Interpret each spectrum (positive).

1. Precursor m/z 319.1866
Very strong (50-100%): 81.0705 [C6H9+], 91.0547 [C7H7+], 93.0704 [C7H9+], 95.0860 [C7H11+], 105.0703 [C8H9+], 162.0912 [C10H12NO+ loss of C4H15NO5], 275.1755, 303.2324. Strong (15-50%): 107.0860 [C8H11+], 109.1015 [C8H13+], 119.0858 [C9H11+], 121.1016 [C9H13+ loss of C5H14N2O6], 123.1168 [C9H15+ loss of C5H12N2O6], 148.1120 [C10H14N+ loss of C4H13NO6].
ID: C14H27N2O6+; most likely C14H23NO6 as [M+NH4]+. No structure assigned. This ion alone may not settle the call. Elutes at 11.3 min.

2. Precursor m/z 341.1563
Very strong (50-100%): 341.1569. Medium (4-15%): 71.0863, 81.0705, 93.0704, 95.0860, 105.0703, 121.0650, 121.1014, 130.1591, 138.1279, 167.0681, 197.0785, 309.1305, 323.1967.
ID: Mass differences fit CH4O to 309.1305. Fragments with one fitting formula: 138.1279 C9H16N+, 130.1591 C8H20N+, 121.1014 C9H13+, 121.0650 C8H9O+, 105.0703 C8H9+, 95.0860 C7H11+, 93.0704 C7H9+, 81.0705 C6H9+, 71.0863 C5H11+. Formula: undetermined. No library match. Elutes at 11.3 min.

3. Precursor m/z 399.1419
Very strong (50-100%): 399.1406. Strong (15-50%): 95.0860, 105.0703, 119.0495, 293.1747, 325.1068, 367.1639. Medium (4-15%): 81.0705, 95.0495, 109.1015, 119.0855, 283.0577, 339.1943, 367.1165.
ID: Mass differences fit CH4O to 367.1165. Fragments with one fitting formula: 119.0855 C9H11+, 109.1015 C8H13+, 105.0703 C8H9+, 95.0860 C7H11+, 95.0495 C6H7O+, 81.0705 C6H9+. Formula: undetermined. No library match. Elutes at 11.3 min.

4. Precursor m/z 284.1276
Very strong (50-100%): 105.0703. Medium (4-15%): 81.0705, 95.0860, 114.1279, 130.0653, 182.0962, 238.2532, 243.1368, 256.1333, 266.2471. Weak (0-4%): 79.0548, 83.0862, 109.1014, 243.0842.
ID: Formula candidates: C17H18NO3+, score 0.54. Assuming C17H18NO3+: fragments: 256.1333 C16H18NO2+, 182.0962 C13H12N+, 130.0653 C9H8N+, 105.0703 C8H9+, 95.0860 C7H11+, 81.0705 C6H9+. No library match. Elutes at 11.3 min.

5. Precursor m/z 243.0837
Very strong (50-100%): 226.0810 [C15H14S+•], 243.0836 [C15H15OS+ precursor]. Strong (15-50%): 211.0576 [C14H11S+ loss of CH4O]. Medium (4-15%): 201.1028. Weak (0-4%): 81.0704, 83.0861, 95.0860.
ID: C15H15OS+; most likely C15H14OS as [M+H]+. No structure assigned. Elutes at 11.4 min.
Chance of each structure for C15H14OS [M+H]+: 9,9-dimethylthioxanthene 10-oxide, CC1(C)c2ccccc2S(=O)c2ccccc21: 0.10; 2,7-dimethyl-9H-thioxanthene 10-oxide, Cc1ccc2c(c1)Cc1cc(C)ccc1S2=O: 0.07; 2-ethyl-8-methyldibenzothiophene 5-oxide, CCc1ccc2c(c1)-c1cc(C)ccc1S2=O: 0.04; 1,2-dimethyl-9H-thioxanthene 10-oxide, Cc1ccc2c(c1C)Cc1ccccc1S2=O: 0.04; none of these: 0.75

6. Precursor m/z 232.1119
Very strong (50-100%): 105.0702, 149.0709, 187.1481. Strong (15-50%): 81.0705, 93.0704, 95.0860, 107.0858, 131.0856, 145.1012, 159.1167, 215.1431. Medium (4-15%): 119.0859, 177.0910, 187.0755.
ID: Fragments with one fitting formula: 107.0858 C8H11+, 105.0702 C8H9+, 95.0860 C7H11+, 93.0704 C7H9+, 81.0705 C6H9+. Formula: undetermined. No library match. Elutes at 11.4 min.

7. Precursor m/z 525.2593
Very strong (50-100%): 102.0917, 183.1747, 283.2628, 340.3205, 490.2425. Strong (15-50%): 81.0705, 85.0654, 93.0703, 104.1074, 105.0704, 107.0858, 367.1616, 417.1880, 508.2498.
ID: Fragments with one fitting formula: 107.0858 C8H11+, 105.0704 C8H9+, 104.1074 C5H14NO+, 102.0917 C5H12NO+, 93.0703 C7H9+, 85.0654 C5H9O+, 81.0705 C6H9+. Possible markers: 104.1074 (choline). Formula: undetermined. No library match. Elutes at 11.4 min.

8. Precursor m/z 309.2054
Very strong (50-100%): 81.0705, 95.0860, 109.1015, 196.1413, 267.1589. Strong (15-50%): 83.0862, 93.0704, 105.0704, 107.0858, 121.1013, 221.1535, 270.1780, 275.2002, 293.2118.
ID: Mass differences fit C3H6 to 267.1589. Fragments with one fitting formula: 121.1013 C9H13+, 109.1015 C8H13+, 107.0858 C8H11+, 105.0704 C8H9+, 95.0860 C7H11+, 93.0704 C7H9+, 83.0862 C6H11+, 81.0705 C6H9+. Formula: undetermined. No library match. Elutes at 11.4 min.

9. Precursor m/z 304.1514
Very strong (50-100%): 304.1527 [C15H23NNaO4+ precursor]. Strong (15-50%): 93.0704 [C7H9+], 105.0703 [C8H9+ loss of C7H14NNaO4], 107.0861 [C8H11+ loss of C7H12NNaO4], 119.0859 [C9H11+ loss of C6H12NNaO4], 121.1015 [C9H13+ loss of C6H10NNaO4]. Medium (4-15%): 81.0706 [C6H9+], 91.0548 [C7H7+], 95.0860 [C7H11+], 104.0533, 179.1428 [C12H19O+ loss of C3H4NNaO3], 218.1168, 235.1388, 258.1541.
ID: Ion formula probably C15H23NNaO4+. This ion alone may not settle the call. Elutes at 11.4 min.

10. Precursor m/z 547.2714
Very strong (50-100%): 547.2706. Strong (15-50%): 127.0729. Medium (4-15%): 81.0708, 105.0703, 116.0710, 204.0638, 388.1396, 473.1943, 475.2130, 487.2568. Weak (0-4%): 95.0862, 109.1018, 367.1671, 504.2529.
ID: Fragments with one fitting formula: 116.0710 C5H10NO2+, 109.1018 C8H13+, 105.0703 C8H9+, 95.0862 C7H11+. Formula: undetermined. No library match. Elutes at 11.4 min.

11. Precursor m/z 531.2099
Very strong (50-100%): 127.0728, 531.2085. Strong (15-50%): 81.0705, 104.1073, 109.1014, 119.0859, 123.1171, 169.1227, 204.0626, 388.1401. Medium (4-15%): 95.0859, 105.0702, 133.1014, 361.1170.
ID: Fragments with one fitting formula: 169.1227 C10H17O2+, 133.1014 C10H13+, 123.1171 C9H15+, 119.0859 C9H11+, 109.1014 C8H13+, 105.0702 C8H9+, 104.1073 C5H14NO+, 95.0859 C7H11+, 81.0705 C6H9+. Possible markers: 104.1073 (choline). Formula: undetermined. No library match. Elutes at 11.4 min.

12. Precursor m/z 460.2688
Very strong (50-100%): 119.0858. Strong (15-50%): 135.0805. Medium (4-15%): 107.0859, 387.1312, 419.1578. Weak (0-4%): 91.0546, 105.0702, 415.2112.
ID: Formula candidates: C26H38NO6+, score 0.64. Assuming C26H38NO6+: fragment formulas: 135.0805 C9H11O+, 119.0858 C9H11+, 107.0859 C8H11+. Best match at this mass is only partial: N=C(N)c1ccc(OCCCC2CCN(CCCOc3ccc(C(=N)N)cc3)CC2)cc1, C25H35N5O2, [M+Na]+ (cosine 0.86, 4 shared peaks). Elutes at 11.4 min.

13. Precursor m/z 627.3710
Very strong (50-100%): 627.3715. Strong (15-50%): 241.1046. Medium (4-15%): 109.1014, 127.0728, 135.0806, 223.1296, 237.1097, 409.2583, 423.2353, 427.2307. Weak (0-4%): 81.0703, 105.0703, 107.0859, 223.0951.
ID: Fragments with one fitting formula: 135.0806 C9H11O+, 109.1014 C8H13+, 107.0859 C8H11+, 105.0703 C8H9+, 81.0703 C6H9+. Formula: undetermined. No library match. Elutes at 11.5 min.

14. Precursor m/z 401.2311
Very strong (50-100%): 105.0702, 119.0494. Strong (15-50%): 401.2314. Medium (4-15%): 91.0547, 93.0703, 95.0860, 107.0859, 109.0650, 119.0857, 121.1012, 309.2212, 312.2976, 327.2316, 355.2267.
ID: Mass differences fit CH2O2 to 355.2267. Formula candidates: C24H33O5+, score 0.67. Assuming C24H33O5+: fragment formulas: 355.2267 C23H31O3+, 327.2316 C22H31O2+, 309.2212 C22H29O+, 121.1012 C9H13+, 119.0857 C9H11+, 119.0494 C8H7O+, 109.0650 C7H9O+, 107.0859 C8H11+, 105.0702 C8H9+, 95.0860 C7H11+, 93.0703 C7H9+, 91.0547 C7H7+. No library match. Elutes at 11.5 min.

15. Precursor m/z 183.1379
Very strong (50-100%): 81.0704 [C6H9+ loss of C5H10O2], 105.0338, 109.1015 [C8H13+ loss of C3H6O2]. Strong (15-50%): 83.0497 [C5H7O+ loss of C6H12O], 85.0653 [C5H9O+ loss of C6H10O], 105.0702 [C8H9+ loss of C3H10O2], 107.0858 [C8H11+ loss of C3H8O2], 123.1170 [C9H15+ loss of C2H4O2], 133.1012 [C10H13+ loss of CH6O2], 151.1117 [C10H15O+ loss of CH4O]. Medium (4-15%): 79.0548 [C6H7+ loss of C5H12O2], 91.0547 [C7H7+ loss of C4H12O2], 95.0496 [C6H7O+ loss of C5H12O], 95.0860 [C7H11+ loss of C4H8O2].
ID: C11H19O2+; most likely C11H18O2 as [M+H]+. No structure assigned. Elutes at 11.5 min.

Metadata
Organisms in the study include: Fungi, Bacteria, Eukaryota
Preparation in this study: Sediment extracts analysed by UHPLC coupled to Q Exactive Orbitrap mass spectrometer.
Method: UHPLC Q Exactive Orbitrap
Material: ocean sediment
Study: Ocean Sediments
